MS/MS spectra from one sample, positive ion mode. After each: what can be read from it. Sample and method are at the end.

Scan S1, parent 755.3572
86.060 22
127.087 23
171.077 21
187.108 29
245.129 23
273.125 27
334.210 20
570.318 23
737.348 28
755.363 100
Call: Low-mass fragments fit 171.077 C7H11N2O3+, 127.087 C6H11N2O+, 86.060 C4H8NO+. Formula: undetermined. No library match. Elutes at 2.4 min.

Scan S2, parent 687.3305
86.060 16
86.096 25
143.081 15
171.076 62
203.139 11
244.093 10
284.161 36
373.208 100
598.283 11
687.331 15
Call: Fragment formulas: 171.076 C7H11N2O3+, 86.096 C5H12N+. Tentative composition C28H47N8O12+. Elutes at 2.4 min.

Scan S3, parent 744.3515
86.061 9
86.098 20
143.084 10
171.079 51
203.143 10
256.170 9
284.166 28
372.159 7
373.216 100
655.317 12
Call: Fragments: 256.170 C17H22NO+, 203.143 C14H19O+. Tentative composition C30H50N9O13+. Elutes at 2.4 min.

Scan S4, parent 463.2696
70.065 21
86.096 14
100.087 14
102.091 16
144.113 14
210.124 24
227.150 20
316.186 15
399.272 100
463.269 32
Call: Low-mass fragments fit 102.091 C5H12NO+, 100.087 C4H10N3+, 70.065 C4H8N+. Possible markers: 70.065 (proline immonium). Formula: undetermined. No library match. Elutes at 2.5 min.

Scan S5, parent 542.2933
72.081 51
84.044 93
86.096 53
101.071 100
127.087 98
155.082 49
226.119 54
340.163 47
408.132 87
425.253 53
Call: C23H40N7O8+; most likely C23H39N7O8 as [M+H]+. No structure assigned. A better scan would help confirm this. Elutes at 2.5 min.
Chance of each structure for C23H39N7O8 [M+H]+: CC(C)CC(NC(=O)CNC(=O)C(N)CCC(N)=O)C(=O)N1CCCC1C(=O)NC(CCC(N)=O)C(=O)O (in silico) (0.08) | CCC(C)C(NC(=O)CNC(=O)C(N)CCC(N)=O)C(=O)N1CCCC1C(=O)NC(CCC(N)=O)C(=O)O (in silico) (0.03) | something else (0.89)

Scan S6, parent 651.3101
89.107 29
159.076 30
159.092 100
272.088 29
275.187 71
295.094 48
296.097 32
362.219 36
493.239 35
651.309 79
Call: Assigned ions: 362.219 C18H28N5O3+, 295.094 C14H11N6O2+, 275.187 C15H23N4O+, 159.092 C10H11N2+. Tentative composition C28H43N8O10+. Elutes at 2.5 min.

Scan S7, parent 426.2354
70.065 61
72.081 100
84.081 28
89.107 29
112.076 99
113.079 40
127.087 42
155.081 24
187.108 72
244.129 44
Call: Main product ions: 187.108 C8H15N2O3+, 112.076 C6H10NO+, 72.081 C4H10N+. C19H32N5O6+; most likely C19H31N5O6 as [M+H]+. No structure assigned. Class: Polypeptides. Elutes at 2.5 min.

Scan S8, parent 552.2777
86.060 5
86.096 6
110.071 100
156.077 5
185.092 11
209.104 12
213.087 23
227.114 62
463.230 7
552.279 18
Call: Assigned ions: 227.114 C9H15N4O3+, 209.104 C9H13N4O2+, 110.071 C5H8N3+. Tentative composition C24H38N7O8+. Elutes at 2.5 min.

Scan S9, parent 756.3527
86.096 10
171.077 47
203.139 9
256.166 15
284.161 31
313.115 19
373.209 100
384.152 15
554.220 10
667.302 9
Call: Low-mass fragments fit 171.077 C7H11N2O3+, 86.096 C5H12N+. Formula: undetermined. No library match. Elutes at 2.5 min.

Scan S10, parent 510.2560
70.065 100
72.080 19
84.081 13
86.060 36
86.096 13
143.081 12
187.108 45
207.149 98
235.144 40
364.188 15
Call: Low-mass fragments fit 86.060 C4H8NO+, 72.080 C4H10N+, 70.065 C4H8N+. Possible markers: 70.065 (proline immonium). Formula candidates: C23H36N5O8+, score 0.12. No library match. Elutes at 2.5 min.

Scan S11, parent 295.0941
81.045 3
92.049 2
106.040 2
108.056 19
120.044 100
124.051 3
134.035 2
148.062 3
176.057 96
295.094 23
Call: Fragment formulas: 176.057 C7H6N5O+, 120.044 C7H6NO+, 108.056 C5H6N3+. Composition C14H11N6O2+; not identified further. Elutes at 2.5 min.
Chance of each structure for C14H12N6O3 [M+H-H2O]+: Pteroic acid, Nc1nc(O)c2nc(CNc3ccc(C(=O)O)cc3)cnc2n1 (0.30) | something else (0.70)

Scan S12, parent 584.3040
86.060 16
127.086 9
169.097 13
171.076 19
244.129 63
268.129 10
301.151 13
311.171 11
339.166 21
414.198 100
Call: Fragment formulas: 414.198 C17H28N5O7+, 339.166 C15H23N4O5+, 244.129 C10H18N3O4+, 171.076 C7H11N2O3+. Tentative composition C25H42N7O9+. Elutes at 2.5 min.

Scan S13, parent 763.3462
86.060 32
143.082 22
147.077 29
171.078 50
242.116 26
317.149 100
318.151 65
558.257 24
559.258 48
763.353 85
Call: Low-mass fragments fit 86.060 C4H8NO+. Formula: undetermined. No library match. Elutes at 2.6 min.

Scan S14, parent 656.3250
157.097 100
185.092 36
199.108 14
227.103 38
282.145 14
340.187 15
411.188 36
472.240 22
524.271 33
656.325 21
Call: Main product ions: 185.092 C8H13N2O3+, 157.097 C7H13N2O2+. Tentatively CCC(C)C(NC(=O)C(CCC(=O)O)NC(=O)C1CCCN1C(=O)C1CCCN1C(=O)C(N)CO)C(=O)NC(CC(N)=O)C(=O)O or a related isomer (C28H45N7O11, [M+H]+). Class: Polypeptides. Elutes at 2.6 min.
Chance of each structure for C28H45N7O11 [M+H]+: CCC(C)C(NC(=O)C(CCC(=O)O)NC(=O)C1CCCN1C(=O)C1CCCN1C(=O)C(N)CO)C(=O)NC(CC(N)=O)C(=O)O (0.28) | something else (0.72)

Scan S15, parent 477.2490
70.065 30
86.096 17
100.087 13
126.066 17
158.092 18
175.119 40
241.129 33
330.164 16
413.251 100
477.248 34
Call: Low-mass fragments fit 158.092 C6H12N3O2+, 126.066 C5H8N3O+, 70.065 C4H8N+. Possible markers: 70.065 (proline immonium). Formula candidates: C19H37N6O6S+, score 0.16. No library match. Elutes at 2.6 min.

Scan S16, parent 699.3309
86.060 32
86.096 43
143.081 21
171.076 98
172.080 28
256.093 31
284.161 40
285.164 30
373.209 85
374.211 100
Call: Low-mass fragments fit 171.076 C7H11N2O3+, 86.096 C5H12N+, 86.060 C4H8NO+. Possible markers: 86.096 (leucine or isoleucine immonium). Formula: undetermined. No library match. Elutes at 2.6 min.

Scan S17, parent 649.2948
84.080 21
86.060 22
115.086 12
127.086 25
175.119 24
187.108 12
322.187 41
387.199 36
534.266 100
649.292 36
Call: Low-mass fragments fit 127.086 C6H11N2O+, 86.060 C4H8NO+, 84.080 C5H10N+. Possible markers: 84.080 (lysine or pipecolate immonium). Formula: undetermined. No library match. Elutes at 2.6 min.

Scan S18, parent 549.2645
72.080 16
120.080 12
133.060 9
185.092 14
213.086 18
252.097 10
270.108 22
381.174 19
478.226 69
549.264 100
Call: C23H38N6NaO8+; most likely C23H38N6O8 as [M+Na]+. No structure assigned. This ion alone may not settle the call. Elutes at 2.6 min.

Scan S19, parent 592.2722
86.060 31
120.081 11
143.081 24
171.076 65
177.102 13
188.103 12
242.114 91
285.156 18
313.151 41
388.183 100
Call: Peaks explained: 388.183 C15H26N5O7+, 313.151 C13H21N4O5+, 285.156 C12H21N4O4+, 171.076 C7H11N2O3+, 143.081 C6H11N2O2+, 86.060 C4H8NO+. C26H38N7O9+; most likely C26H37N7O9 as [M+H]+. No structure assigned. Elutes at 2.6 min.
Chance of each structure for C26H37N7O9 [M+H]+: CC(NC(=O)CNC(=O)C1CC(O)CN1C(=O)C(Cc1ccccc1)NC(=O)CN)C(=O)NC(C)C(=O)NCC(=O)O (in silico) (0.15) | something else (0.85)

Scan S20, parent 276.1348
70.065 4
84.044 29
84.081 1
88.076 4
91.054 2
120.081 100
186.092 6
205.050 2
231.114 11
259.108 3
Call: Losses from the precursor: CH3NO to 231.114. Main product ions: 186.092 C12H12NO+, 120.081 C8H10N+, 84.044 C4H6NO+, 70.065 C4H8N+. Tentatively Cyclo(S-Phe-S-Gln), NC(=O)CCC1NC(=O)C(Cc2ccccc2)NC1=O or a related isomer (C14H17N3O3, [M+H]+). Elutes at 2.6 min.
Chance of each structure for C14H17N3O3 [M+H]+: Cyclo(S-Phe-S-Gln), NC(=O)CCC1NC(=O)C(Cc2ccccc2)NC1=O (0.64) | something else (0.36)

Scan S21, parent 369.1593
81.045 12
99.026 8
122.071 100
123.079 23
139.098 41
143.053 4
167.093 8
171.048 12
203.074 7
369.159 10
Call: Low-mass fragments fit 139.098 C6H11N4+, 122.071 C6H8N3+, 81.045 C4H5N2+. Formula candidates: C16H25N4O4S+, score 0.44. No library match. Elutes at 2.6 min.

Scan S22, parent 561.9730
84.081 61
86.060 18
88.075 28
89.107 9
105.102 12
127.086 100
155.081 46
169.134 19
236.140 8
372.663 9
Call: Low-mass fragments fit 155.081 C7H11N2O2+, 127.086 C6H11N2O+, 84.081 C5H10N+. Possible markers: 84.081 (lysine or pipecolate immonium). Formula: undetermined. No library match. Elutes at 2.6 min.

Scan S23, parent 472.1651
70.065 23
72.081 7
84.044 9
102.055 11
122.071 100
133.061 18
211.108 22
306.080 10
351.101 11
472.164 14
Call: Low-mass fragments fit 122.071 C6H8N3+, 102.055 C4H8NO2+, 70.065 C4H8N+. Possible markers: 70.065 (proline immonium). Formula candidates: C22H26N5O5S+, score 0.39. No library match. Elutes at 2.6 min.

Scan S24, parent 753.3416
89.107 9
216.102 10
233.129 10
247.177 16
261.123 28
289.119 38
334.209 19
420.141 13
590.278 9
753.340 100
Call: Low-mass fragments fit 89.107 C4H13N2+. Formula: undetermined. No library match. Elutes at 2.7 min.

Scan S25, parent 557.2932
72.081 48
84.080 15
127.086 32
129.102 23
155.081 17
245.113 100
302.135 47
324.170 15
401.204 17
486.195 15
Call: Assigned ions: 302.135 C12H20N3O6+, 245.113 C10H17N2O5+, 127.086 C6H11N2O+, 72.081 C4H10N+. C24H41N6O9+; most likely C24H40N6O9 as [M+H]+. No structure assigned. Elutes at 2.7 min.
Chance of each structure for C24H40N6O9 [M+H]+: CC(C)C(NC(=O)CN)C(=O)NC(C(=O)NCC(=O)N1CCCC1C(=O)NC(CCC(=O)O)C(=O)O)C(C)C (in silico) (0.15) | something else (0.85)

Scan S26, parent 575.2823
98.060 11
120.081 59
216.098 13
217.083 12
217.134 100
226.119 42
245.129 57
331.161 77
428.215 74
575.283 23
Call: Fragment formulas: 331.161 C13H23N4O6+, 245.129 C14H17N2O2+, 226.119 C10H16N3O3+, 217.134 C13H17N2O+, 216.098 C8H14N3O4+, 120.081 C8H10N+. [M+H]+ of C27H38N6O8; probably NC(=O)CCC(NC(=O)C1CCCN1C(=O)C1CCCN1C(=O)C(N)Cc1ccccc1)C(=O)NC(CO)C(=O)O or a near isomer. Class: Polypeptides. Elutes at 2.7 min.
Chance of each structure for C27H38N6O8 [M+H]+: NC(=O)CCC(NC(=O)C1CCCN1C(=O)C1CCCN1C(=O)C(N)Cc1ccccc1)C(=O)NC(CO)C(=O)O (0.78) | something else (0.22)

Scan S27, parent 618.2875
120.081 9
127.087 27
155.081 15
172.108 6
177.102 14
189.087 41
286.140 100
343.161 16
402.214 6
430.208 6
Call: Low-mass fragments fit 155.081 C7H11N2O2+, 127.087 C6H11N2O+, 120.081 C8H10N+. Formula: undetermined. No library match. Elutes at 2.7 min.

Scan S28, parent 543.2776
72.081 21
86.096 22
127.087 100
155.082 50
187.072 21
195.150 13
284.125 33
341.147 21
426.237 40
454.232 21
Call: C23H39N6O9+; most likely C23H38N6O9 as [M+H]+. No structure assigned. A better scan would help confirm this. Elutes at 2.7 min.

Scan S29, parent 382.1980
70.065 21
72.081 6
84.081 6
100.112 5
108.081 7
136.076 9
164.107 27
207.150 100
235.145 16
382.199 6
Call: Tentative composition C18H28N3O6+. This ion alone may not settle the call. Elutes at 2.7 min.

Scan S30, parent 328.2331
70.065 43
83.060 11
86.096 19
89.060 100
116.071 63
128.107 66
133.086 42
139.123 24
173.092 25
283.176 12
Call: Tentative composition C14H34NO7+. A better scan would help confirm this. Elutes at 2.7 min.

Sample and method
Organism: Burkholderia
Mass spectrometer: Orbitrap ID-X
Preparation in this study: Culture extracts made by butanol extraction, XAD resin adsorption or methanol pellet extraction; non-targeted LC-MS/MS on an Orbitrap ID-X.
Method: Orbitrap ID-X LC-MS/MS
Medium: M9
Extract: XAD resin
Study: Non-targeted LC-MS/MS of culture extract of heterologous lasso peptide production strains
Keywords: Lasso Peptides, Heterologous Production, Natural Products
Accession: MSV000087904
